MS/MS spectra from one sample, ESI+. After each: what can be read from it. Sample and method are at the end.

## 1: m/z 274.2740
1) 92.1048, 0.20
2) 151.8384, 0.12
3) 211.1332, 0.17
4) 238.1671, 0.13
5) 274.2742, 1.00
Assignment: Tentative composition C16H36NO2+. The spectrum may be mixed. Retention 4.1 min. Collision energy 30.

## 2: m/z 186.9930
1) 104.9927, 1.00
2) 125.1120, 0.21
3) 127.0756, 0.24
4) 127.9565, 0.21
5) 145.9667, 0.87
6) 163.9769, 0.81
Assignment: Likely inorganic or metal-containing ion. This scan alone may not settle the call. (p = 0.78) The spectrum may be mixed. Retention 4.1 min. Collision energy 30.

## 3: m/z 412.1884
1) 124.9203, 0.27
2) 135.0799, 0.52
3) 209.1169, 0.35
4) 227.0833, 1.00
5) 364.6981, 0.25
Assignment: Likely CC(C)(c1ccc(OCC(O)CO)cc1)c1ccc(OCC(O)CCl)cc1 or a close isomer (C21H27ClO5, [M+NH4]+). Retention 4.1 min. Collision energy 30.

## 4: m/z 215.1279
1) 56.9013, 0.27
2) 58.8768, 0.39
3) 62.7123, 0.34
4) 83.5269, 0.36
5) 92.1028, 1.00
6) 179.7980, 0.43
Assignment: Tentative composition C11H19O4+. This scan alone may not settle the call. Some main peaks are unassigned, so the spectrum may be mixed. The spectrum may be mixed. Retention 4.2 min. Collision energy 30.

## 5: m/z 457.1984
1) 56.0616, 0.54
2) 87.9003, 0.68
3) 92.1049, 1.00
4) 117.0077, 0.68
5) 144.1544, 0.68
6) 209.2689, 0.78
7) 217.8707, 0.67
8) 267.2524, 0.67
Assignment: The ion is C24H34KO6+. Another ion of the same compound would help confirm this. Some main peaks are unassigned, so the spectrum may be mixed. Retention 4.2 min. Collision energy 30.

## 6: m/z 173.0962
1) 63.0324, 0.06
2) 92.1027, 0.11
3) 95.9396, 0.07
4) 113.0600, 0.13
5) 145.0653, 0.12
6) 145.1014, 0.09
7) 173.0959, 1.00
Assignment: Tentative composition C12H13O+. May be an in-source fragment. The spectrum may be mixed. Retention 4.2 min. Collision energy 30.

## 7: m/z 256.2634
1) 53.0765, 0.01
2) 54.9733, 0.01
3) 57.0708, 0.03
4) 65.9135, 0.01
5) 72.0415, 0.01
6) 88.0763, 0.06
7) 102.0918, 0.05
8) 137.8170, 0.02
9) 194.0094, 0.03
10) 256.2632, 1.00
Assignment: Ion C16H34NO+, likely [M+H]+ of C16H33NO; structure open. (p = 0.74). Retention 4.2 min. Collision energy 30.
Possible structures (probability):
  Palmitamide, CCCCCCCCCCCCCCCC(N)=O as [M+H]+, p=17%
  4-Dodecylmorpholine, CCCCCCCCCCCCN1CCOCC1 as [M+H]+, p=5%
  Lauryldiethanolamine, CCCCCCCCCCCCN(CCO)CCO as [M+H-H2O]+, p=3%
  other, p=75%
Assigned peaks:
  57.0708: C4H9+ loss of C12H25NO
  88.0763: C4H10NO+ loss of C12H24
  102.0918: C5H12NO+ loss of C11H22
  256.2632: C16H34NO+ (precursor)

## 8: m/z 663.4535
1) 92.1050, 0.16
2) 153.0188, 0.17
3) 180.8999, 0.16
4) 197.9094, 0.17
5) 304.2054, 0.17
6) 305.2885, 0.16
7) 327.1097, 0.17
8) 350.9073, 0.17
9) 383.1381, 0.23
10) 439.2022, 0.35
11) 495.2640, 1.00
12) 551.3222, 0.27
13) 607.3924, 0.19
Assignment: The ion is C42H64O4P+. Retention 4.2 min. Collision energy 30.

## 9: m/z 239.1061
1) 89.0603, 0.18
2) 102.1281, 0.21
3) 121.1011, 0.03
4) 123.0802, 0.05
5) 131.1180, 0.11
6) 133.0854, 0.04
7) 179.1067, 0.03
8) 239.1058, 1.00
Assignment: Tentative composition C8H19N2O4S+. This spectrum alone may not be enough to confirm it. (p = 0.74) The spectrum may be mixed. Retention 4.3 min. Collision energy 30.
Possible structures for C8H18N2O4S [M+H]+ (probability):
  4-(2-Hydroxyethyl)-1-piperazineethanesulfonic acid, O=S(=O)(O)CCN1CCN(CCO)CC1, p=35%
  other, p=65%
Assigned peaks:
  89.0603: C4H9O2+ loss of C4H10N2O2S
  102.1281: C6H16N+ loss of C2H3NO4S
  123.0802: C8H11O+ loss of H8N2O3S
  131.1180: C6H15N2O+ loss of C2H4O3S
  239.1058: C8H19N2O4S+ (precursor)

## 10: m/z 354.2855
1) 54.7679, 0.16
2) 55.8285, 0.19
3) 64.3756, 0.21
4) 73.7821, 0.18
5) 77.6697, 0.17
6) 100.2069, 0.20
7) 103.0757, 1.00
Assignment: Tentative composition C17H40NO6+. This scan alone may not settle the call. Some main peaks are unassigned, so the spectrum may be mixed. Retention 4.3 min. Collision energy 30.

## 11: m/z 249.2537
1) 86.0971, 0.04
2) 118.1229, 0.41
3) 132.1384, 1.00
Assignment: No confident formula. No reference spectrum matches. Retention 4.3 min. Collision energy 30.

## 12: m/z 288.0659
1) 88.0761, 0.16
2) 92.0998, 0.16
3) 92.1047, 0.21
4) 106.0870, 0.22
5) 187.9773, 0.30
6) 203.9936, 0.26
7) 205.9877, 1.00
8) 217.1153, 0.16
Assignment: No confident formula. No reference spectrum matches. The spectrum may be mixed. Retention 4.3 min. Collision energy 30.

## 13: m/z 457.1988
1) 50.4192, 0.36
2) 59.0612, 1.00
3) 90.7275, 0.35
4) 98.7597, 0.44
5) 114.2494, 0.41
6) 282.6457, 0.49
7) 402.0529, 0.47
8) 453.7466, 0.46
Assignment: The ion is C24H34KO6+. Another ion of the same compound would help confirm this. Some main peaks are unassigned, so the spectrum may be mixed. Retention 4.3 min. Collision energy 30.

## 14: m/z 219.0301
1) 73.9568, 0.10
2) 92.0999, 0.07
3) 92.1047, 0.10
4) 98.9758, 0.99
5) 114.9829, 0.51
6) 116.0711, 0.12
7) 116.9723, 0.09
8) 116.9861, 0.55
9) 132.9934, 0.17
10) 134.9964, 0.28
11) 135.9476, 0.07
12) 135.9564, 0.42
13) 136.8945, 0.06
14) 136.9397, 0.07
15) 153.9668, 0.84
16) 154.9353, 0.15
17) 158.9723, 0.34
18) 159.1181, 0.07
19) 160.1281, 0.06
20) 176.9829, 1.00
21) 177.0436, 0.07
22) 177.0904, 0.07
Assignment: Likely inorganic or metal-containing ion. (p = 0.80) The spectrum may be mixed. Retention 4.4 min. Collision energy 30.

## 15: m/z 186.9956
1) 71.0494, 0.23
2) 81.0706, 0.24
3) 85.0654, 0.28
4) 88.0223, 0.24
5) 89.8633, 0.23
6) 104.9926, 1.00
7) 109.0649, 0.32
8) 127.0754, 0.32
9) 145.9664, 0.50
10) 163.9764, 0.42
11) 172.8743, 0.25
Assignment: No confident formula. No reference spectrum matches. The spectrum may be mixed. Retention 4.4 min. Collision energy 30.

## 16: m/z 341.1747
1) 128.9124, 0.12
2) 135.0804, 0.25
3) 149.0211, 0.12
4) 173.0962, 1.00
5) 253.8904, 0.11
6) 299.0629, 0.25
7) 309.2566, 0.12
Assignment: [M+H]+ of C21H24O4, probably Bisphenol A diglycidyl ether, CC(C)(c1ccc(OCC2CO2)cc1)c1ccc(OCC2CO2)cc1. (p = 0.81) The spectrum may be mixed. Retention 4.4 min. Collision energy 30.
Possible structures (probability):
  Bisphenol A diglycidyl ether, CC(C)(c1ccc(OCC2CO2)cc1)c1ccc(OCC2CO2)cc1 as [M+H]+, p=81%
  Bisphenol A (2,3-dihydroxypropyl) glycidyl ether, CC(C)(c1ccc(OCC(O)CO)cc1)c1ccc(OCC2CO2)cc1 as [M+H-H2O]+, p=3%
  other, p=16%
Assigned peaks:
  135.0804: C9H11O+
  173.0962: C12H13O+ loss of C9H12O3

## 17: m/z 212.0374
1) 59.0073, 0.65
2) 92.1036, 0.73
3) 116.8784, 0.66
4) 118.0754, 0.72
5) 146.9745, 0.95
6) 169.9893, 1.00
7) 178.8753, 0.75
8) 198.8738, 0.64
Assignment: Reads as iron adduct ion (FeC8H14NO2+). This scan alone may not settle the call. (p = 0.70). Retention 4.4 min. Collision energy 30.

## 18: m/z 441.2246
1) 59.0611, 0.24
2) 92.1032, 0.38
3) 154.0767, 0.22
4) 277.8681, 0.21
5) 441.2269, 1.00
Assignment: The ion is C24H34NaO6+. Another ion of the same compound would help confirm this. Retention 4.4 min. Collision energy 30.

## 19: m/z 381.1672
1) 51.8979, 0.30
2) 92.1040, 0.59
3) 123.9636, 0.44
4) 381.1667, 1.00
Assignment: The ion is C21H26NaO5+. Another ion of the same compound would help confirm this. Some main peaks are unassigned, so the spectrum may be mixed. Retention 4.4 min. Collision energy 30.

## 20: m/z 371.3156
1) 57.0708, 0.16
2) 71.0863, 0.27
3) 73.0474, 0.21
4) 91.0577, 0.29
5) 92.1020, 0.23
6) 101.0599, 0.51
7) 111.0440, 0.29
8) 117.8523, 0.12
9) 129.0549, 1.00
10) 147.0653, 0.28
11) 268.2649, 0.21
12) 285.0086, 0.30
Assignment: The ion is C22H43O4+. This scan alone may not settle the call. (p = 0.97). Retention 4.4 min. Collision energy 30.
Assigned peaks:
  57.0708: C4H9+
  71.0863: C5H11+
  101.0599: C5H9O2+
  111.0440: C6H7O2+
  129.0549: C6H9O3+
  147.0653: C6H11O4+

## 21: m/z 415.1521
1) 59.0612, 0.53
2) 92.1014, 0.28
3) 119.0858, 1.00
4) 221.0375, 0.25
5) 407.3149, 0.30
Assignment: [M+K]+ of C21H28O6, probably Bisphenol A bis(2,3-dihydroxypropyl) ether, CC(C)(c1ccc(OCC(O)CO)cc1)c1ccc(OCC(O)CO)cc1. Class: Benzene and substituted derivatives. Another ion of the same compound would help confirm this. (p = 0.84). Retention 4.5 min. Collision energy 30.
Assigned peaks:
  119.0858: C9H11+
  221.0375: C13H10KO+ loss of C8H18O5

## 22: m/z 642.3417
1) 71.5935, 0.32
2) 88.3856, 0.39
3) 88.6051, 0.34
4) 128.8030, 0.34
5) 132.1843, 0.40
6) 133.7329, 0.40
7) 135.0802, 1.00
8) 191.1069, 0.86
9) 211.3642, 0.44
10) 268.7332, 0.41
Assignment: Ion C39H48NO7+, likely [M+NH4]+ of C39H44O7; structure open. Some main peaks are unassigned, so the spectrum may be mixed. Retention 4.5 min. Collision energy 30.

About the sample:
Species: Homo sapiens
Instrument: Thermo Q Exactive Orbitrap
Method: lipidomics, positive mode
Material: cultured CD34+-derived reticulocytes
Extract: MeOH:MeCN:H2O (5:3:2)
Project: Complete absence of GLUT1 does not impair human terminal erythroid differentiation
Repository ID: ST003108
